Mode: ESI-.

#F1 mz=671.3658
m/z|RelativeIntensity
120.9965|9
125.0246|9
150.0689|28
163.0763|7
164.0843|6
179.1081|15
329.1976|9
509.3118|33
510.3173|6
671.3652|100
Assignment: Formula candidates: C35H51N4O9-, score 0.09. Low-mass fragments fit 125.0246 C6H5O3-. Energy setting: 27.5.

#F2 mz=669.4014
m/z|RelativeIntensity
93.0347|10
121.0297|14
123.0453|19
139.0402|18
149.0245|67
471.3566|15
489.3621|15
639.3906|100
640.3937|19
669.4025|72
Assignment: Formula candidates: C40H53N4O5-, score 0.12. Losses from the precursor: CH2O to 639.3906. Low-mass fragments fit 139.0402 C7H7O3-, 123.0453 C7H7O2-, 93.0347 C6H5O-. Energy setting: 27.5.

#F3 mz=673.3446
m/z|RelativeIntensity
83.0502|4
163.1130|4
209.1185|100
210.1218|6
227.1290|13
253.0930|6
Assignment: Likely the lipid MGDG 24:4;O4 (C33H54O14, [M-H]-). Energy setting: 27.5.
Peak assignments: 83.0502 C5H7O- | 209.1185 C12H17O3- | 227.1290 C12H19O4- | 253.0930 C9H17O8-

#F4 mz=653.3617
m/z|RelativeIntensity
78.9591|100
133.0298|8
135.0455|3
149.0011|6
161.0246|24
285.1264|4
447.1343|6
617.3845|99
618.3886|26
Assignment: Likely formula C39H54O6 ([M+Cl]-, ion C39H54ClO6-). Energy setting: 27.5.
Peak assignments: 78.9591 CClO2- | 133.0298 C8H5O2- | 149.0011 C5H6ClO3- | 161.0246 C9H5O3- | 285.1264 C15H22ClO3- | 617.3845 C39H53O6-
Chance of each structure for C39H54O6 [M+Cl]-: 3beta-O-cis-caffeoylbetulinic acid, C=C(C)C1CCC2(C(=O)O)CCC3(C)C(CCC4C5(C)CCC(OC(=O)C=Cc6ccc(O)c(O)c6)C(C)(C)C5CCC43C)C12, p=0.12 | 3-O-Caffeoyloleanolic acid, CC1(C)CCC2(C(=O)O)CCC3(C)C(=CCC4C5(C)CCC(OC(=O)C=Cc6ccc(O)c(O)c6)C(C)(C)C5CCC43C)C2C1, p=0.10 | not listed, p=0.78

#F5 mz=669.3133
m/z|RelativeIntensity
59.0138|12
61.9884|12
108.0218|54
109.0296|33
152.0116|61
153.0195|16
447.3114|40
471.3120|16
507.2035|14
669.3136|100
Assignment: Low-mass fragments fit 109.0296 C6H5O2-, 59.0138 C2H3O2-. Energy setting: 27.5.

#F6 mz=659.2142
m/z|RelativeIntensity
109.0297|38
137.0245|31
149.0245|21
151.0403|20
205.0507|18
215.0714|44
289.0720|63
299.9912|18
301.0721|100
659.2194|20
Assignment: Formula candidates: C36H35O12-, score 0.63; C24H39N2O19-, score 0.35. Top candidate: [M-H]- of C36H36O12. Under C36H35O12-: fragments: 301.0721 C16H13O6-, 289.0720 C15H13O6-, 215.0714 C13H11O3-, 205.0507 C11H9O4-, 151.0403 C8H7O3-, 149.0245 C8H5O3-, 137.0245 C7H5O3-, 109.0297 C6H5O2-. Energy setting: 27.5.

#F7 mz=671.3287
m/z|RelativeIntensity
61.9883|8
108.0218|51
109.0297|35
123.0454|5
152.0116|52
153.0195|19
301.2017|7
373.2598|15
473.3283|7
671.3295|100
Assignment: Formula candidates: C33H51O14-, score 0.88. Under C33H51O14-: fragment formulas: 473.3283 C29H45O5-, 373.2598 C20H37O6-, 301.2017 C16H29O5-, 153.0195 C7H5O4-, 123.0454 C7H7O2-, 109.0297 C6H5O2-. Energy setting: 27.5.

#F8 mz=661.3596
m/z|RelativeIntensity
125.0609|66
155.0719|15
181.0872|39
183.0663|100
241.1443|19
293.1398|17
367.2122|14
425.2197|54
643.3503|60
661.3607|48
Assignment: Best ion formula, uncertain: C36H53O11-. Energy setting: 27.5.
Peak assignments: 125.0609 C7H9O2- | 155.0719 C8H11O3- | 181.0872 C10H13O3- | 183.0663 C9H11O4- | 241.1443 C13H21O4- | 293.1398 C16H21O5- | 367.2122 C20H31O6- | 425.2197 C22H33O8- | 643.3503 C36H51O10- | 661.3607 C36H53O11- (precursor)

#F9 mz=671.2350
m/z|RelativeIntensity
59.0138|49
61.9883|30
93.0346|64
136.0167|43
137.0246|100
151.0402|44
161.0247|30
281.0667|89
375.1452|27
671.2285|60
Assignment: Low-mass fragments fit 93.0346 C6H5O-, 59.0138 C2H3O2-. Possible markers: 93.0346 (phenolate). Energy setting: 27.5.

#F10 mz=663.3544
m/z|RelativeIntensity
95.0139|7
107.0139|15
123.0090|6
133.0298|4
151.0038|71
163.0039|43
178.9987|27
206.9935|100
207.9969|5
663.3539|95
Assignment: Best ion formula, uncertain: C39H51O9-. Energy setting: 27.5.
Peak assignments: 95.0139 C5H3O2- | 133.0298 C8H5O2- | 663.3539 C39H51O9- (precursor)

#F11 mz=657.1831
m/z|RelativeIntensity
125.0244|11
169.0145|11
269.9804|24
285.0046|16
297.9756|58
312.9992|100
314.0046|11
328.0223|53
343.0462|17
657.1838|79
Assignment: Likely formula C32H34O15 ([M-H]-, ion C32H33O15-). Energy setting: 27.5.
Peak assignments: 125.0244 C6H5O3- | 169.0145 C7H5O5- | 343.0462 C17H11O8- | 657.1838 C32H33O15- (precursor)

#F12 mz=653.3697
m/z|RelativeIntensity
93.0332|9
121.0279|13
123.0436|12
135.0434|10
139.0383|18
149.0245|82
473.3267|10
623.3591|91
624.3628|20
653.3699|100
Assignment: Losses from the precursor: CH2O to 623.3591. Energy setting: 27.5.

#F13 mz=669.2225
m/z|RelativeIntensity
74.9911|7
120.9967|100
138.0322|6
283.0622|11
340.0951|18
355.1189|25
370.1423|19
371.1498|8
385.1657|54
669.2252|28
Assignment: Formula candidates: C31H41O14S-, score 0.09. Energy setting: 27.5.

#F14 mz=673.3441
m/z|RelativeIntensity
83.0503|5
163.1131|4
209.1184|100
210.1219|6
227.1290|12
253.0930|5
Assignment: Best ion formula, uncertain: C33H53O14-. Energy setting: 27.5.
Peak assignments: 83.0503 C5H7O- | 209.1184 C12H17O3- | 227.1290 C12H19O4- | 253.0930 C9H17O8-

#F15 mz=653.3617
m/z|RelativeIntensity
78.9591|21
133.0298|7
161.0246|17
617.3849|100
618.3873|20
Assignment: Likely formula C39H54O6 ([M+Cl]-, ion C39H54ClO6-). Class: Prenol lipids. Energy setting: 27.5.
Peak assignments: 78.9591 CClO2- | 133.0298 C8H5O2- | 161.0246 C9H5O3- | 617.3849 C39H53O6-
Chance of each structure for C39H54O6 [M+Cl]-: 3beta-O-cis-caffeoylbetulinic acid, C=C(C)C1CCC2(C(=O)O)CCC3(C)C(CCC4C5(C)CCC(OC(=O)C=Cc6ccc(O)c(O)c6)C(C)(C)C5CCC43C)C12, p=0.12 | 3-O-Caffeoyloleanolic acid, CC1(C)CCC2(C(=O)O)CCC3(C)C(=CCC4C5(C)CCC(OC(=O)C=Cc6ccc(O)c(O)c6)C(C)(C)C5CCC43C)C2C1, p=0.10 | not listed, p=0.78

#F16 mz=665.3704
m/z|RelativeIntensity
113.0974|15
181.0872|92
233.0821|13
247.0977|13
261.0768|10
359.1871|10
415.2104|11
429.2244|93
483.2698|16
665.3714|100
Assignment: Formula candidates: C40H49N4O5-, score 0.10. Low-mass fragments fit 113.0974 C7H13O-. Energy setting: 27.5.

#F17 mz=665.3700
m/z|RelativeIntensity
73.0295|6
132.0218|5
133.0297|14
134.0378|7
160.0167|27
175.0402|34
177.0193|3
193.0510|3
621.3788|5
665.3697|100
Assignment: Best ion formula, uncertain: C39H53O9-. Energy setting: 27.5.
Peak assignments: 73.0295 C3H5O2- | 133.0297 C8H5O2- | 134.0378 C8H6O2-• | 175.0402 C10H7O3- | 177.0193 C9H5O4- | 193.0510 C10H9O4- | 621.3788 C38H53O7- | 665.3697 C39H53O9- (precursor)

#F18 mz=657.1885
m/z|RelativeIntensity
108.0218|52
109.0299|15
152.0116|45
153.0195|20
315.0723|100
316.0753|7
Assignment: Formula candidates: C25H37O20-, score 0.76; C36H34O10P-, score 0.19. Under C25H37O20-: peaks explained: 315.0723 C13H15O9-, 153.0195 C7H5O4-, 109.0299 C6H5O2-. Energy setting: 27.5.

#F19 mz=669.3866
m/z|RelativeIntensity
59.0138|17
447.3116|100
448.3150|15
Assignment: Formula candidates: C36H53N4O8-, score 0.38. Low-mass fragments fit 59.0138 C2H3O2-. Energy setting: 27.5.

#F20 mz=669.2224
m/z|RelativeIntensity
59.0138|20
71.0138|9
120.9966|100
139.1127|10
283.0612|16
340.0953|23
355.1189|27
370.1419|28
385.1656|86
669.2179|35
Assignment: Low-mass fragments fit 139.1127 C9H15O-, 71.0138 C3H3O2-, 59.0138 C2H3O2-. Energy setting: 27.5.

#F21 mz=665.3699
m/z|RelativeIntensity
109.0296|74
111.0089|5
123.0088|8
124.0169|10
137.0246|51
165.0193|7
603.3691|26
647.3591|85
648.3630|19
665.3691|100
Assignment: Best ion formula, uncertain: C39H53O9-. Energy setting: 27.5.
Peak assignments: 109.0296 C6H5O2- | 111.0089 C5H3O3- | 124.0169 C6H4O3-• | 137.0246 C7H5O3- | 165.0193 C8H5O4- | 603.3691 C38H51O6- | 647.3591 C39H51O8- | 665.3691 C39H53O9- (precursor)

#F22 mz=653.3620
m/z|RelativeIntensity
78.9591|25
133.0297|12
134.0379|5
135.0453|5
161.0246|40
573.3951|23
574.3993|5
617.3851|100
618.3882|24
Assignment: Likely formula C39H54O6 ([M+Cl]-, ion C39H54ClO6-). Energy setting: 27.5.
Peak assignments: 78.9591 CClO2- | 133.0297 C8H5O2- | 135.0453 C8H7O2- | 161.0246 C9H5O3- | 573.3951 C38H53O4- | 617.3851 C39H53O6-
Chance of each structure for C39H54O6 [M+Cl]-: 3beta-O-cis-caffeoylbetulinic acid, C=C(C)C1CCC2(C(=O)O)CCC3(C)C(CCC4C5(C)CCC(OC(=O)C=Cc6ccc(O)c(O)c6)C(C)(C)C5CCC43C)C12, p=0.12 | 3-O-Caffeoyloleanolic acid, CC1(C)CCC2(C(=O)O)CCC3(C)C(=CCC4C5(C)CCC(OC(=O)C=Cc6ccc(O)c(O)c6)C(C)(C)C5CCC43C)C2C1, p=0.10 | not listed, p=0.78

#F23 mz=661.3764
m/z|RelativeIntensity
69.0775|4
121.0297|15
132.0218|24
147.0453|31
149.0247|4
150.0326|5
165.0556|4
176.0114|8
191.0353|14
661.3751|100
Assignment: Formula candidates: C40H53O8-, score 0.20. Energy setting: 27.5.

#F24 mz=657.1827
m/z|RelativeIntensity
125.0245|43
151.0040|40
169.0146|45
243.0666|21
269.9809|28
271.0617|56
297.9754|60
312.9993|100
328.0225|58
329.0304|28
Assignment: Best ion formula, uncertain: C32H33O15-. Energy setting: 27.5.
Peak assignments: 125.0245 C6H5O3- | 169.0146 C7H5O5- | 243.0666 C14H11O4- | 271.0617 C15H11O5- | 329.0304 C16H9O8-

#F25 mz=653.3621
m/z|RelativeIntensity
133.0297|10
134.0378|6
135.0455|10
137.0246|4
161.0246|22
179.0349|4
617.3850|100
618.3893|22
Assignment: Likely formula C39H54O6 ([M+Cl]-, ion C39H54ClO6-). Class: Prenol lipids. Energy setting: 27.5.
Peak assignments: 133.0297 C8H5O2- | 135.0455 C8H7O2- | 161.0246 C9H5O3- | 617.3850 C39H53O6-
Chance of each structure for C39H54O6 [M+Cl]-: 3beta-O-cis-caffeoylbetulinic acid, C=C(C)C1CCC2(C(=O)O)CCC3(C)C(CCC4C5(C)CCC(OC(=O)C=Cc6ccc(O)c(O)c6)C(C)(C)C5CCC43C)C12, p=0.12 | 3-O-Caffeoyloleanolic acid, CC1(C)CCC2(C(=O)O)CCC3(C)C(=CCC4C5(C)CCC(OC(=O)C=Cc6ccc(O)c(O)c6)C(C)(C)C5CCC43C)C2C1, p=0.10 | not listed, p=0.78

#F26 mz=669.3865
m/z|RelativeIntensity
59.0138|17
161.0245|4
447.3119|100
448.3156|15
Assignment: Formula candidates: C36H53N4O8-, score 0.23. Low-mass fragments fit 59.0138 C2H3O2-. Energy setting: 27.5.

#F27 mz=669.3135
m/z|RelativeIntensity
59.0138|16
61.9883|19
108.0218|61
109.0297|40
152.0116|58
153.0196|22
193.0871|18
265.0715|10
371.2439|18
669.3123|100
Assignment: Low-mass fragments fit 109.0297 C6H5O2-, 59.0138 C2H3O2-. Energy setting: 27.5.

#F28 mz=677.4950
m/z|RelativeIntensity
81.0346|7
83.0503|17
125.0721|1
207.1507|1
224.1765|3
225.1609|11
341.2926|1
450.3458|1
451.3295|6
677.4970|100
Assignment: Best ion formula, uncertain: C36H65N6O6-. Energy setting: 27.5.
Peak assignments: 81.0346 C5H5O- | 83.0503 C5H7O- | 125.0721 C6H9N2O- | 207.1507 C12H19N2O- | 224.1765 C12H22N3O- | 225.1609 C12H21N2O2- | 341.2926 C18H37N4O2- | 450.3458 C24H44N5O3- | 451.3295 C24H43N4O4- | 677.4970 C36H65N6O6- (precursor)

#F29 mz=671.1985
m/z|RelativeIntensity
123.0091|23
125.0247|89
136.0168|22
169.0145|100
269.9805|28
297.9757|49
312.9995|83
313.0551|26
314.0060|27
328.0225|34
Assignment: [M-H]- of C33H36O15; a weak lead is COc1cc(C2OCC3C(c4ccc(OC5OC(COC(=O)c6cc(O)c(O)c(O)c6)C(O)C(O)C5O)c(OC)c4)OCC23)ccc1O or something close to it. Energy setting: 27.5.
Peak assignments: 125.0247 C6H5O3- | 136.0168 C7H4O3-• | 169.0145 C7H5O5-
Chance of each structure for C33H36O15 [M-H]-: COc1cc(C2OCC3C(c4ccc(OC5OC(COC(=O)c6cc(O)c(O)c(O)c6)C(O)C(O)C5O)c(OC)c4)OCC23)ccc1O, p=0.38 | not listed, p=0.62

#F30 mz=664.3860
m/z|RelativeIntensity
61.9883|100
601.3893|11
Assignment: Formula candidates: C39H54NO8-, score 0.60. Energy setting: 27.5.

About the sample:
Study organism: Callistemon rigidus
Mass spectrometer: Q Exactive
Dataset: Reference metabolome of Callistemon rigidus, several tissues, redundant spectra removed
